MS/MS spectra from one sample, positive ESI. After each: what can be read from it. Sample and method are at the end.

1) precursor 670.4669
**major** 119.0849 [C9H11+],413.3276 [C24H45O5+],515.3669,533.3752,653.4398 [C40H61O7+ loss of NH3],670.4696 [C40H64NO7+ (precursor)]
**minor** 533.3953 [C36H53O3+]
Annotation: Likely formula C40H60O7 ([M+NH4]+, ion C40H64NO7+). Retention time: 326 s.
Possible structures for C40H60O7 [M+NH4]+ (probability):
  CCCCCCCCCCCCCCCCCC(=O)OCC(O)C1OC(c2ccc(C)cc2)OC2COC(c3ccc(C)cc3)OC21 (0.30)
  CCCCCCCCCCCCCCCCCC(=O)OCC(O)C1OC(c2ccc(C)c(C)c2)OC2COC(c3ccccc3)OC21 (in silico) (0.03)
  CCCCCCCCCCCCCCCC(=O)OCC(O)C1OC(c2ccc(CC)cc2)OC2COC(c3ccc(CC)cc3)OC21 (in silico) (0.03)
  something else (0.64)

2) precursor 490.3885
**major** 100.1132 [C6H14N+],490.3920 [C30H52NO4+ (precursor)]
**minor** 83.0886,149.0224 [C8H5O3+],391.2997 [C28H39O+ loss of C2H13NO3]
Annotation: Likely formula C30H51NO4 ([M+H]+, ion C30H52NO4+). Retention time: 309 s.

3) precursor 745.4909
**major** 219.1733 [C15H23O+],728.4644 [C44H62N3O6+ loss of NH3],745.4878 [C44H65N4O6+ (precursor)]
**minor** 163.1119 [C11H15O+]
Annotation: [M+NH4]+ of C44H61N3O6; best candidate, uncertain: CC(C)(C)c1cc(Cn2c(=O)n(Cc3cc(C(C)(C)C)c(O)c(C(C)(C)C)c3)c(=O)n(Cc3cc(C(C)(C)C)c(O)c(C(C)(C)C)c3)c2=O)ccc1O. Likely class: Benzene and substituted derivatives. Retention time: 254 s.
Possible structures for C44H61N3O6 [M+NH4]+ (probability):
  CC(C)(C)c1cc(Cn2c(=O)n(Cc3cc(C(C)(C)C)c(O)c(C(C)(C)C)c3)c(=O)n(Cc3cc(C(C)(C)C)c(O)c(C(C)(C)C)c3)c2=O)ccc1O (0.67)
  something else (0.33)

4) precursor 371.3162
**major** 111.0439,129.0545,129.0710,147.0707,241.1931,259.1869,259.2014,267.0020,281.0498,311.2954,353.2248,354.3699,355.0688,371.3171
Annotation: Mass differences fit C2H4O2 to 311.2954. Low-mass fragments fit 129.0710 C10H9+. No formula scored well. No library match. Retention time: 302 s.

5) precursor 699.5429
**major** 516.4763,640.4686 [C34H68NNaO6P+ loss of C3H9N],699.5394 [C37H77N2NaO6P+ (precursor)]
**minor** 146.9839,601.5062
Annotation: Likely formula C37H77N2O6P ([M+Na]+, ion C37H77N2NaO6P+). Retention time: 326 s.

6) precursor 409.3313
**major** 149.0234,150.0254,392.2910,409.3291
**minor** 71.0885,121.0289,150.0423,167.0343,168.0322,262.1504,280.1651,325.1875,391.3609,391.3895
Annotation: Tentative composition C25H45O4+. Another ion of the same compound would help confirm this. Retention time: 242 s.

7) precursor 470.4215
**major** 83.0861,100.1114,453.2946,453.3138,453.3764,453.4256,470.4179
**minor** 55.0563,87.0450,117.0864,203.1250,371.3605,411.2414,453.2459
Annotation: Tentative composition C28H56NO4+. Retention time: 254 s.

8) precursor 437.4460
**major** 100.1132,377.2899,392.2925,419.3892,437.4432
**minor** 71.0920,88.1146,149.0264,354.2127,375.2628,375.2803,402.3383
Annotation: Composition C28H57N2O+; not identified further. This scan alone may not settle the call. Retention time: 269 s.

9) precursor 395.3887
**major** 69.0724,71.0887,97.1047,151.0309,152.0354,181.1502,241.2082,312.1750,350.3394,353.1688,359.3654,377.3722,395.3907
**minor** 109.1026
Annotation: Mass differences fit 2 H2O to 359.3654. No formula scored well. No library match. Retention time: 222 s.

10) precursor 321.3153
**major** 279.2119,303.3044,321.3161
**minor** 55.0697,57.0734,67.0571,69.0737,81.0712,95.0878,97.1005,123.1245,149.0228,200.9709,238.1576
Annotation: Tentative composition C22H41O+. Retention time: 268 s.

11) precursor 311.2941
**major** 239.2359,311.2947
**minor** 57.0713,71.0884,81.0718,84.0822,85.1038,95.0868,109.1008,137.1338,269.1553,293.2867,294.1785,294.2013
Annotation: Low-mass fragments fit 109.1008 C8H13+. No formula scored well. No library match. Retention time: 236 s.

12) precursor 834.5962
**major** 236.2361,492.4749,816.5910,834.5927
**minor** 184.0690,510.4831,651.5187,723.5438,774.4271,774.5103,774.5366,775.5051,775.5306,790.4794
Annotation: Composition C44H84NO13+; not identified further. Retention time: 311 s.

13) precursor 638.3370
**major** 509.1837 [C25H35O7P2+],565.2481 [C29H43O7P2+ loss of C4H11N],621.3096 [C33H51O7P2+ loss of NH3],638.3362 [C33H54NO7P2+ (precursor)]
**minor** 223.0508,279.1147,335.1776,453.1208 [C21H27O7P2+]
Annotation: Tentative composition C33H54NO7P2+. Retention time: 272 s.
Possible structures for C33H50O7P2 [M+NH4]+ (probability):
  CC(C)(C)c1ccc(OP2OCC3(CO2)COP(=O)(Oc2ccc(C(C)(C)C)cc2C(C)(C)C)OC3)c(C(C)(C)C)c1 (0.39)
  something else (0.61)

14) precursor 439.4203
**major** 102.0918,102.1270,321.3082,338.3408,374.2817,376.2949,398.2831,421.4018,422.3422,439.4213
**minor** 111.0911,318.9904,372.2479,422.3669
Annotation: Low-mass fragments fit 111.0911 C6H11N2+, 102.1270 C6H16N+. No formula scored well. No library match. Retention time: 272 s.

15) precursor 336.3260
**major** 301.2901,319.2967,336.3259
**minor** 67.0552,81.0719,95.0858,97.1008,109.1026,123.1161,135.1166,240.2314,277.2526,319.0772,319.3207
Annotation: Tentative composition C22H42NO+. Retention time: 225 s.

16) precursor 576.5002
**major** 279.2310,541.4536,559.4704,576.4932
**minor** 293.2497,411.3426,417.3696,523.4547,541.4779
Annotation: Mass differences fit NH3 to 559.4704. Formula candidates: C36H66NO4+, score 0.91. If right, neutral C36H62O4, [M+NH4]+. Under C36H66NO4+: main product ions: 559.4704 C36H63O4+, 523.4547 C36H59O2+, 279.2310 C18H31O2+. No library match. Retention time: 223 s.

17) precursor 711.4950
**major** 528.4745,652.4680 [C41H64O6+•]
Annotation: Tentative composition C42H67N2O7+. Another ion of the same compound would help confirm this. Retention time: 327 s.

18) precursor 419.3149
**major** 71.0863 [C5H11+],85.1022 [C6H13+],127.1487 [C9H19+],149.0228 [C8H5O3+],275.1656 [C17H23O3+],419.3142 [C26H43O4+ (precursor)]
**minor** 57.0719,167.0342 [C8H7O4+],293.1739 [C17H25O4+],384.2988
Annotation: Likely Diisononyl phthalate, CC(C)CCCCCCOC(=O)c1ccccc1C(=O)OCCCCCCC(C)C or a close isomer (C26H42O4, [M+H]+). Likely class: Benzene and substituted derivatives. Retention time: 281 s.
Possible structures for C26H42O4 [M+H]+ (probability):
  Diisononyl phthalate, CC(C)CCCCCCOC(=O)c1ccccc1C(=O)OCCCCCCC(C)C (0.44)
  Bis(3,5,5-trimethylhexyl) phthalate, CC(CCOC(=O)c1ccccc1C(=O)OCCC(C)CC(C)(C)C)CC(C)(C)C (0.08)
  something else (0.48)

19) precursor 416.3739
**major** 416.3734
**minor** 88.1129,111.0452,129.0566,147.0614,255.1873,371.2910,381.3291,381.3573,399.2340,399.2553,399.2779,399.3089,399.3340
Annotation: Tentative composition C24H50NO4+. Retention time: 251 s.

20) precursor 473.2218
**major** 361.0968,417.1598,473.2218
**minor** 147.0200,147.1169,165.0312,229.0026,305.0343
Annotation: Mass differences fit C4H8 to 417.1598. Formula candidates: C23H39O6P2+, score 0.24. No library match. Retention time: 277 s.

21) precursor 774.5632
**major** 184.0723 [C5H15NO4P+],756.5496 [C42H79NO8P+ loss of H2O],774.5630 [C42H81NO9P+ (precursor)]
Annotation: Probably PC 34:2;O, C42H80NO9P, as [M+H]+. Retention time: 262 s.

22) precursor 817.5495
**major** 219.1737 [C15H23O+],346.1757 [C18H24N3O4+],564.3428 [C33H46N3O5+],632.3359 [C36H46N3O7+],688.3967 [C40H54N3O7+],744.4547 [C44H62N3O7+ loss of C4H11N],782.5131 [C48H68N3O6+ loss of H2O + NH3],817.5415 [C48H73N4O7+ (precursor)]
**minor** 203.1432 [C14H19O+],217.1590 [C15H21O+],260.1622,521.2650 [C30H37N2O6+],723.5557,757.4481
Annotation: Likely formula C48H69N3O7 ([M+NH4]+, ion C48H73N4O7+). Likely class: Benzene and substituted derivatives. Retention time: 321 s.
Possible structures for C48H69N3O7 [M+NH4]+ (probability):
  CC(C)(C)c1cc(Cn2c(=O)n(Cc3cc(C(C)(C)C)c(O)c(C(C)(C)C)c3)c(=O)n(C(O)c3cc(C(C)(C)C)c(O)c(C(C)(C)C)c3)c2=O)cc(C(C)(C)C)c1O (in silico) (0.12)
  CC(C)(C)c1cc(Cn2c(=O)n(Cc3cc(C(C)(C)C)c(O)c(C(C)(C)C)c3)c(=O)n(Cc3cc(C(C)(C)C)c(O)c(C(C)(C)CO)c3)c2=O)cc(C(C)(C)C)c1O (in silico) (0.04)
  something else (0.84)

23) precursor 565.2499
**major** 223.0511,453.1211 [C21H27O7P2+],509.1861 [C25H35O7P2+ loss of C4H8],565.2481 [C29H43O7P2+ (precursor)]
**minor** 205.0383 [C4H15O5P2+],215.1397,243.1750,271.2068 [C19H27O+],279.1136,335.1768,397.0641
Annotation: Tentative composition C29H43O7P2+. Retention time: 286 s.

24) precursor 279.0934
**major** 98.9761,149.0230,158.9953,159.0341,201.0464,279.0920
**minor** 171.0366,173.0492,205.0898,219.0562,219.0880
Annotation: Composition C18H16OP+; not identified further. Much of the strong signal is not assigned to this ion. Retention time: 307 s.

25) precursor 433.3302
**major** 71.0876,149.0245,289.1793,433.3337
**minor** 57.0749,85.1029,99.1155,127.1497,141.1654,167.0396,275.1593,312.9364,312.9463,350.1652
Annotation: Composition C27H45O4+; not identified further. This scan alone may not settle the call. Retention time: 305 s.

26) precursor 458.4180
**major** 174.1488 [C9H20NO2+],325.3113 [C21H41O2+],458.4210 [C27H56NO4+ (precursor)]
**minor** 95.0829,98.0981,116.1096,156.1369,171.1016 [C9H15O3+],173.0424,398.3031,423.3849 [C27H51O3+ loss of H2O + NH3],440.4190,441.3898,441.4071
Annotation: Tentative composition C27H56NO4+. Retention time: 301 s.

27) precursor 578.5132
**major** 543.4767 [C36H63O3+ loss of H2O + NH3],561.4863 [C36H65O4+ loss of NH3],578.5128 [C36H68NO4+ (precursor)]
**minor** 405.3747,449.3650,507.4663,525.4616
Annotation: Likely formula C36H64O4 ([M+NH4]+, ion C36H68NO4+). Likely class: Fatty Acyls. Retention time: 248 s.
Possible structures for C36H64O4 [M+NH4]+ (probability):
  CCCCCCC1C=CC(CCCCCCCC(=O)O)C(C=CCCCCCCCC(=O)O)C1CCCCCC (0.30)
  CCCCCC=CCC1C(CCCCCC)C=CC(CCCCCCCC(=O)O)C1CCCCCCCC(=O)O (0.13)
  CCCCCC1C=CC(CCCCCCCCC(=O)O)C(C=CCCCCCCCCC(=O)O)C1CCCCC (0.09)
  something else (0.48)

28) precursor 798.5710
**major** 184.0727 [C5H15NO4P+],780.5553 [C44H79NO8P+ loss of H2O],798.5651 [C44H81NO9P+ (precursor)]
**minor** 391.2845 [C24H39O4+],622.3022,780.6136
Annotation: Likely formula C44H80NO9P ([M+H]+, ion C44H81NO9P+). Likely class: Glycerophospholipids. Retention time: 285 s.

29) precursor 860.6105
**major** 262.2527 [C18H32N+],518.4940 [C34H64NO2+],536.5070 [C34H66NO3+],842.6037 [C46H84NO12+ loss of H2O],860.6060 [C46H86NO13+ (precursor)]
**minor** 280.2616 [C18H34NO+],500.4822 [C34H62NO+],680.5536 [C41H76O7+•],775.4731,798.4969
Annotation: A weak lead: Hex2Cer 34:2;O2, C46H85NO13, [M+H]+. Retention time: 319 s.

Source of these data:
Sample origin: Homo sapiens
Material: plasma
Dataset: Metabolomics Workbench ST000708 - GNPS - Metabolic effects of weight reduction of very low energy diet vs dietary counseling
